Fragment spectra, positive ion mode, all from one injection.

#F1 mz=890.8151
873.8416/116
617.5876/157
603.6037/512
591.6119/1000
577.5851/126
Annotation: The ion is C56H108NO6+. This scan alone may not settle the call. Eluted at 1686 s.

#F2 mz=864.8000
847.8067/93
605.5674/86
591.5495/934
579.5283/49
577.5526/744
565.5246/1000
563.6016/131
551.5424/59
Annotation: The ion is C54H106NO6+. This scan alone may not settle the call. Eluted at 1687 s.

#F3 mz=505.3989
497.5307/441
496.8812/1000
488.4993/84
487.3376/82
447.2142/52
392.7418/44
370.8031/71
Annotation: Tentative composition C30H53N2O4+. This scan alone may not settle the call. Some main peaks are unassigned, so the spectrum may be mixed. Eluted at 1688 s.

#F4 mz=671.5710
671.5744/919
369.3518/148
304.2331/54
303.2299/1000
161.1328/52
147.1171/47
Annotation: Tentatively the lipid CE 18:2 (C45H76O2, [M+Na]+). Eluted at 1690 s.

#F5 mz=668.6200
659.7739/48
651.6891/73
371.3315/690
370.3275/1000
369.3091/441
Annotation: Tentative composition C41H82NO5+. This scan alone may not settle the call. Some main peaks are unassigned, so the spectrum may be mixed. Eluted at 1691 s.

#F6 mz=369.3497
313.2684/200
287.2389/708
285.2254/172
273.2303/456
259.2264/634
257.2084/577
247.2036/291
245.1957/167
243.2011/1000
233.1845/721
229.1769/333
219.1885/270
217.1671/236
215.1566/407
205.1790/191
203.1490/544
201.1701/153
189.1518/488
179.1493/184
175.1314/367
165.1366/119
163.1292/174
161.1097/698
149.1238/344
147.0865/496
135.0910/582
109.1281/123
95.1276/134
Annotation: Tentative composition C27H45+. This scan alone may not settle the call. Some main peaks are unassigned, so the spectrum may be mixed. Eluted at 1693 s.

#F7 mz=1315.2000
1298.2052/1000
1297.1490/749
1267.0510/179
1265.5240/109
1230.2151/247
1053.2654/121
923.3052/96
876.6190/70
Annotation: Tentatively the lipid CE 18:2 (C45H76O2, [2M+NH4]+). Another ion of the same compound would help confirm this. Eluted at 1694 s.

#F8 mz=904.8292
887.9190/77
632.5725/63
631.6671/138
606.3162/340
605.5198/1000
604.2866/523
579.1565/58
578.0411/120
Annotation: Tentative composition C57H110NO6+. Eluted at 1699 s.

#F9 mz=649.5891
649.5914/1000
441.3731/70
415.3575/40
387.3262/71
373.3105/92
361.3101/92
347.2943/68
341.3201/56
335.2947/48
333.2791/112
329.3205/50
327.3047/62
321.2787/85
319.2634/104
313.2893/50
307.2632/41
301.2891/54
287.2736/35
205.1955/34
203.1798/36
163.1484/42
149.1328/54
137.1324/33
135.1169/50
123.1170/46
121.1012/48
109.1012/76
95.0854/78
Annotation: Tentatively the lipid CE 18:2 (C45H76O2, [M+H]+). Eluted at 1700 s.

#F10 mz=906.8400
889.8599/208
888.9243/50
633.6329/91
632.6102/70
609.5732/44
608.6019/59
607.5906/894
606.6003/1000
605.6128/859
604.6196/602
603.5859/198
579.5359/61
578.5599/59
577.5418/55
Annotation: Tentative composition C57H110NO6+. What was isolated is the M+2 isotope of that ion. Eluted at 1703 s.

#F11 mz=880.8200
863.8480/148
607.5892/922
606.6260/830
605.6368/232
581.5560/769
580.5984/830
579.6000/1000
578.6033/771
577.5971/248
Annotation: Tentative composition C55H108NO6+. What was isolated is the M+2 isotope of that ion. Eluted at 1705 s.

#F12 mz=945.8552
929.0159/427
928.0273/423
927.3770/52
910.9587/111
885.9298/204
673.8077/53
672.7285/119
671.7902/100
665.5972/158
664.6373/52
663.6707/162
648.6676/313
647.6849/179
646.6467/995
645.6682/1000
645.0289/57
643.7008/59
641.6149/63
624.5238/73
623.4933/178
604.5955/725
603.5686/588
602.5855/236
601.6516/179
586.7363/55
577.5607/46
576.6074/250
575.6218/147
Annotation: Tentative composition C59H113N2O6+. Another ion of the same compound would help confirm this. Eluted at 1707 s.

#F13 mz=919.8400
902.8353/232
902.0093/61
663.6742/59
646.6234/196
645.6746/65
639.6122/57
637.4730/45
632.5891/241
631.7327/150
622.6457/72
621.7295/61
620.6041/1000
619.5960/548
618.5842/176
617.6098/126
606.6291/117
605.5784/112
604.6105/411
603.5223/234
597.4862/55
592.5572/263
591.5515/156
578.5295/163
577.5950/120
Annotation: Tentative composition C57H111N2O6+. Another ion of the same compound would help confirm this. Eluted at 1707 s.

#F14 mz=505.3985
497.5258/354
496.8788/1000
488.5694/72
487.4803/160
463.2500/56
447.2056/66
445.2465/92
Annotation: Tentative composition C30H53N2O4+. This scan alone may not settle the call. Some main peaks are unassigned, so the spectrum may be mixed. Eluted at 1710 s.

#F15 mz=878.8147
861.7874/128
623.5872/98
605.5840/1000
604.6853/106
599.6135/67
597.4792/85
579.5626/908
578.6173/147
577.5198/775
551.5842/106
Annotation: The ion is C55H108NO6+. Eluted at 1716 s.

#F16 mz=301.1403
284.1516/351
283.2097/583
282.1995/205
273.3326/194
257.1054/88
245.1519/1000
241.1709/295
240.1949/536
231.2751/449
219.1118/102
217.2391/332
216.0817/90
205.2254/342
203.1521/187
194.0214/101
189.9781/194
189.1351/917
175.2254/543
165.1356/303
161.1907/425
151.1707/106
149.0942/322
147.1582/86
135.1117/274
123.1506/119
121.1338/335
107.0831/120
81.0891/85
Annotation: Tentative composition C16H22NaO4+. Some main peaks are unassigned, so the spectrum may be mixed. Eluted at 1719 s.

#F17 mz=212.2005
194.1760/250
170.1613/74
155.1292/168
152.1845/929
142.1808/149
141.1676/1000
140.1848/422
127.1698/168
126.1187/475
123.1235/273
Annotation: Tentative composition C13H26NO+. Some main peaks are unassigned, so the spectrum may be mixed. Eluted at 1720 s.

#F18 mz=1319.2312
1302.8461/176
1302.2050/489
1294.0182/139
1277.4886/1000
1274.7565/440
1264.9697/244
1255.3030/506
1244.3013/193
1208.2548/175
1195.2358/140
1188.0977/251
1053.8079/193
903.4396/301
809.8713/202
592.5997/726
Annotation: Mass differences fit NH3 to 1302.2050. The ion is C90H160NO4+. Another ion of the same compound would help confirm this. Some main peaks are unassigned, so the spectrum may be mixed. Eluted at 1725 s.

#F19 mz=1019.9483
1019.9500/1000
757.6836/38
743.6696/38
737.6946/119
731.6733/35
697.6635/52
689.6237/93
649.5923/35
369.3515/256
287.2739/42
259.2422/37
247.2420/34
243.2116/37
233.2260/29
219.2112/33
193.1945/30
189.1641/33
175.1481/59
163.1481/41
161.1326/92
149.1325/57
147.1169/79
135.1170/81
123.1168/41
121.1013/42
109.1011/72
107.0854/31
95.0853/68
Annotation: C72H123O2+; most likely C72H122O2 as [M+H]+. No structure assigned. This scan alone may not settle the call. Eluted at 1726 s.
Candidates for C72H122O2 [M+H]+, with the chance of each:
- CC(C)CCCC(C)C1CCC2C3CC=C4CC(CCCCCCCCC=CCCCCCCCC(=O)OC5CCC6(C)C(=CCC7C6CCC6(C)C(C(C)CCCC(C)C)CCC76)C5)CCC4(C)C3CCC12C: 25%
- none of these: 75%

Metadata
Species: Homo sapiens
MS platform: LTQ Velos ETD
Method: LC-MS/MS lipidomics, positive mode
Clinical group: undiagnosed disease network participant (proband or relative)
Material: blood plasma
Dataset: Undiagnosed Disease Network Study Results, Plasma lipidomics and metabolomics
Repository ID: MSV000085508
